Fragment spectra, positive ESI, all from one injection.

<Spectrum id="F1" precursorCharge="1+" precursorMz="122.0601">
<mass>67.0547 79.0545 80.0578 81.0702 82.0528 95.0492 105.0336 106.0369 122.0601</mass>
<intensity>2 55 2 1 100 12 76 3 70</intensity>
<ion>"" "C6H7+ loss of HNCO" "" "" "" "C6H7O+ loss of HCN" "C7H5O+ loss of NH3" "" "C7H8NO+ (precursor)"</ion>
</Spectrum>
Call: The ion is C7H8NO+. It comes off at 3 s.

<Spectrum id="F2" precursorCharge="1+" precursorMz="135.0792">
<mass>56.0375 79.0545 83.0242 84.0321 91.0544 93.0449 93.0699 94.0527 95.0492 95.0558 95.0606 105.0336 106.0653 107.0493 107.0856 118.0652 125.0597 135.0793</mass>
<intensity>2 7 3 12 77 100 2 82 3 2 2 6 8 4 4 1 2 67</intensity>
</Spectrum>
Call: By mass alone: 106.0653 C7H8N+, 93.0449 C5H5N2+, 91.0544 C7H7+, 79.0545 C6H7+. Commonly read as 91.0544 (benzyl or tropylium), though other structures fit. It comes off at 4 s.

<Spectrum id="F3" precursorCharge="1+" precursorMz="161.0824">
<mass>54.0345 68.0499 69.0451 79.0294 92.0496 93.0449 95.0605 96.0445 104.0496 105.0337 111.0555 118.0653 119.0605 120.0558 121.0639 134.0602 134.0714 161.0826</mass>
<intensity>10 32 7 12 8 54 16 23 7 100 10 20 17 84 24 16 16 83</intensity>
<ion>"C3H4N+" "C4H6N+ loss of C4H3N3" "C3H5N2+ loss of C5H4N2" "C4H3N2+ loss of C4H6N2" "C6H6N+ loss of C2H3N3" "C5H5N2+ loss of C3H4N2" "C5H7N2+ loss of C3H2N2" "" "C7H6N+ loss of CH3N3" "" "" "" "C7H7N2+ loss of CH2N2" "C6H6N3+ loss of C2H3N" "C6H7N3+•" "" "C7H8N3+ loss of HCN" "C8H9N4+ (precursor)"</ion>
</Spectrum>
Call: Ion formula probably C8H9N4+. It comes off at 4 s.

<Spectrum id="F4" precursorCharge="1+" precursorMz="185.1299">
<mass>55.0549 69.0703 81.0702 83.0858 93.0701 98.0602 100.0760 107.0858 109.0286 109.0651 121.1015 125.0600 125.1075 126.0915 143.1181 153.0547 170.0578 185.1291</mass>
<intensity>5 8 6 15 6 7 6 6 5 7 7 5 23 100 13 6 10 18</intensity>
<ion>"C4H7+" "C5H9+" "C6H9+" "C6H11+" "C7H9+ loss of C2H8N2O2" "C5H8NO+ loss of C4H9NO" "C5H10NO+ loss of C4H7NO" "C8H11+ loss of CH6N2O2" "" "C7H9O+ loss of C2H8N2O" "" "C7H9O2+ loss of C2H8N2" "C7H13N2+ loss of C2H4O2" "C7H12NO+ loss of C2H5NO" "C7H15N2O+ loss of C2H2O" "" "" "C9H17N2O2+ (precursor)"</ion>
</Spectrum>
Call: Likely formula C9H16N2O2 ([M+H]+, ion C9H17N2O2+). It comes off at 5 s.
Ranked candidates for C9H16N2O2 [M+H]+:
  N-[3-(2-oxopyrrolidin-1-yl)propyl]acetamide, CC(=O)NCCCN1CCCC1=O (0.36)
  not listed (0.64)

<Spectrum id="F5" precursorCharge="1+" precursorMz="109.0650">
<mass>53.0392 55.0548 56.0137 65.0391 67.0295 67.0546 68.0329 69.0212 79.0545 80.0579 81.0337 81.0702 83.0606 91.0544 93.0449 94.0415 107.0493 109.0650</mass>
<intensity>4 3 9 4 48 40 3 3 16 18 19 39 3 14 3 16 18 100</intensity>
<ion>"C4H5+ loss of C3H4O" "C4H7+ loss of C3H2O" "" "C5H5+ loss of C2H4O" "" "C5H7+ loss of C2H2O" "" "" "C6H7+ loss of CH2O" "" "C5H5O+ loss of C2H4" "C6H9+ loss of CO" "" "C7H7+ loss of H2O" "" "C6H6O+•" "" "C7H9O+ (precursor)"</ion>
</Spectrum>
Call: Likely formula C7H8O ([M+H]+, ion C7H9O+). It comes off at 6 s.

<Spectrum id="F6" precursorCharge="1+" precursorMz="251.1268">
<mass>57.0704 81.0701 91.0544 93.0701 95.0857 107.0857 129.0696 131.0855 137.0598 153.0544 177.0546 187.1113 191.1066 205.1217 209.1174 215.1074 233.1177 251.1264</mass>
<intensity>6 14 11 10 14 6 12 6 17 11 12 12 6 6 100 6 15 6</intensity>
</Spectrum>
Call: Likely magnesium adduct ion: MgC14H17N3+. It comes off at 9 s.

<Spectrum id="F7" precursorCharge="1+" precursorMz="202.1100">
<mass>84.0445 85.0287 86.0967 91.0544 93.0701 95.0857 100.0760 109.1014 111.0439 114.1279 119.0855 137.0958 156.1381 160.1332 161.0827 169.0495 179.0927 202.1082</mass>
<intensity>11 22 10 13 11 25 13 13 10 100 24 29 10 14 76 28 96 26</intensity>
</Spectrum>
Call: The ion is C10H12N5+. This scan alone may not settle the call. Some main peaks are unassigned, so the spectrum may be mixed. It comes off at 10 s.

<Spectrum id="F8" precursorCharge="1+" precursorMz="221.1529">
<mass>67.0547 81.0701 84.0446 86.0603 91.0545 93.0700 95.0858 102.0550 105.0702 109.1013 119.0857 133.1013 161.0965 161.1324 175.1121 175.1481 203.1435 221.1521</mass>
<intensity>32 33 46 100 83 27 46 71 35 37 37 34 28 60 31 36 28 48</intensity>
<ion>"C5H7+" "C6H9+" "" "" "C7H7+" "C7H9+" "C7H11+" "" "C8H9+" "C8H13+" "C9H11+" "" "C11H13O+ loss of C3H8O" "C12H17+ loss of C2H4O2" "C12H15O+ loss of C2H6O" "C13H19+ loss of CH2O2" "C14H19O+ loss of H2O" "C14H21O2+ (precursor)"</ion>
</Spectrum>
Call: The ion is C14H21O2+. It comes off at 12 s.

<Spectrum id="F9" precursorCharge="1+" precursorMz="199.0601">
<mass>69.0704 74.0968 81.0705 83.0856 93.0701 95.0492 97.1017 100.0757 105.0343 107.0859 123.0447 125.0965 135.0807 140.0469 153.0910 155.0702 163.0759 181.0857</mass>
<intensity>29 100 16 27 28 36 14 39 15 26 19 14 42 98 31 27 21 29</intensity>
<ion>"C5H9+" "" "C6H9+" "C6H11+" "C7H9+" "C6H7O+" "" "" "C7H5O+ loss of C2H6O4" "" "C7H7O2+ loss of C2H4O3" "" "" "C7H8O3+•" "" "C8H11O3+ loss of CO2" "" ""</ion>
</Spectrum>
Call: Likely formula C9H10O5 ([M+H]+, ion C9H11O5+). It comes off at 12 s.
Ranked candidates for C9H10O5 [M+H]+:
  Syringic acid, COc1cc(C(=O)O)cc(OC)c1O (0.35)
  3-Hydroxy-4,5-dimethoxybenzoic acid, COc1cc(C(=O)O)cc(O)c1OC (0.09)
  3-hydroxy-2,5-dimethoxybenzoic acid, COc1cc(O)c(OC)c(C(=O)O)c1 (0.04)
  not listed (0.52)

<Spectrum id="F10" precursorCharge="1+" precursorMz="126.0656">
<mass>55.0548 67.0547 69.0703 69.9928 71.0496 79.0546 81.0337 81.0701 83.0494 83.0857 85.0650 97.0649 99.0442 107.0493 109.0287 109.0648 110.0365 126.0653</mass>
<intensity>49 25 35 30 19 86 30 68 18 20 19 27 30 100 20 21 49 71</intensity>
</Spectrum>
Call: The ion is C5H8N3O+. This scan alone may not settle the call. It comes off at 14 s.

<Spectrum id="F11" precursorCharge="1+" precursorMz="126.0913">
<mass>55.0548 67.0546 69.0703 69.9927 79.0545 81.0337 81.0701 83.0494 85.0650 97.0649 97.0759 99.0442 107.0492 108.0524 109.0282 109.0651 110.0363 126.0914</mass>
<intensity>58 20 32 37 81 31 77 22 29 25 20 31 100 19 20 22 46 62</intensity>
<ion>"C4H7+ loss of C3H5NO" "C5H7+ loss of C2H5NO" "C5H9+ loss of C2H3NO" "" "C6H7+ loss of CH5NO" "C5H5O+ loss of C2H7N" "C6H9+ loss of CH3NO" "C5H7O+ loss of C2H5N" "C5H9O+ loss of C2H3N" "C6H9O+ loss of CH3N" "" "" "" "" "" "C7H9O+ loss of NH3" "" "C7H12NO+ (precursor)"</ion>
</Spectrum>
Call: The ion is C7H12NO+. Possibly formed in the source. It comes off at 17 s.

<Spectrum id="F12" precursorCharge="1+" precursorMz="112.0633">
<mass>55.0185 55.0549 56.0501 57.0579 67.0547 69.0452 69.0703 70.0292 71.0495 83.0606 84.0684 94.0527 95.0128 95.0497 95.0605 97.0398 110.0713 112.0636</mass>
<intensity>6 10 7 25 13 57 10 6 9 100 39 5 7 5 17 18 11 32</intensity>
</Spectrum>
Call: Precursor loses CO to 84.0684. By mass alone: 97.0398 C4H5N2O+, 95.0605 C5H7N2+, 83.0606 C4H7N2+, 71.0495 C4H7O+, 70.0292 C3H4NO+, 69.0452 C3H5N2+, 67.0547 C5H7+, 56.0501 C3H6N+, 55.0549 C4H7+, 55.0185 C3H3O+. It comes off at 18 s.

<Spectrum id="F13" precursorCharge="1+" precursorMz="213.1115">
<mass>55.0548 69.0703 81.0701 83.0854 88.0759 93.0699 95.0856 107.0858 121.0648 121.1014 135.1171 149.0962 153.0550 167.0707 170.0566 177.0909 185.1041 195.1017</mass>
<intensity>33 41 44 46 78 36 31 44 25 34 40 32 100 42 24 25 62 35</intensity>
<ion>"C4H7+" "C5H9+" "C6H9+" "C6H11+" "" "C7H9+" "C7H11+" "C8H11+" "C8H9O+ loss of C3H8O3" "" "C10H15+ loss of CH2O4" "C10H13O+ loss of CH2O2 + H2O" "C8H9O3+ loss of C3H8O" "C9H11O3+ loss of C2H6O" "C8H10O4+•" "C11H13O2+ loss of 2 H2O" "" "C11H15O3+ loss of H2O"</ion>
</Spectrum>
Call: Likely formula C11H16O4 ([M+H]+, ion C11H17O4+). It comes off at 18 s.

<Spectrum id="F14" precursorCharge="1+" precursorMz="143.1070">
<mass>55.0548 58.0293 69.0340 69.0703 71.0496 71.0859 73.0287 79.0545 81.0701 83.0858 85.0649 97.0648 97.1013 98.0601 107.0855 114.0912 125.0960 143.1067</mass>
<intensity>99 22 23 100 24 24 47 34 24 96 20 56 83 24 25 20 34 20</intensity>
<ion>"C4H7+ loss of C4H8O2" "" "C4H5O+ loss of C4H10O" "C5H9+ loss of C3H6O2" "C4H7O+ loss of C4H8O" "C5H11+ loss of C3H4O2" "C3H5O2+ loss of C5H10" "C6H7+ loss of C2H8O2" "C6H9+ loss of C2H6O2" "C6H11+ loss of C2H4O2" "C5H9O+ loss of C3H6O" "C6H9O+ loss of C2H6O" "C7H13+ loss of CH2O2" "" "C8H11+ loss of 2 H2O" "" "C8H13O+ loss of H2O" "C8H15O2+ (precursor)"</ion>
</Spectrum>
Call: Likely formula C8H14O2 ([M+H]+, ion C8H15O2+). It comes off at 18 s.
Ranked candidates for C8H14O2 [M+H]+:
  CCCC1CCCC(=O)O1 (0.10)
  not listed (0.90)

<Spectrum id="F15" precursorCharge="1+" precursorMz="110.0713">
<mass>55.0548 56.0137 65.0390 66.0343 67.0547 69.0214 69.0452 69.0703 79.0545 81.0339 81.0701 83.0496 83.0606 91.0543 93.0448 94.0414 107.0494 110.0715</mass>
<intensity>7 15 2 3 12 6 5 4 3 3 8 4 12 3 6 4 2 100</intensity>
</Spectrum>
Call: The ion is C5H8N3+. It comes off at 19 s.

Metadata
Organism or sample type: Homo sapiens
MS platform: Q Exactive
Run details: method: C18 positive ESI, Q Exactive; clinical group: healthy; extract: methanol; material: urine
Data set: Amerindians UrbanizationGradient
Tags: feces, urine, skin, urban
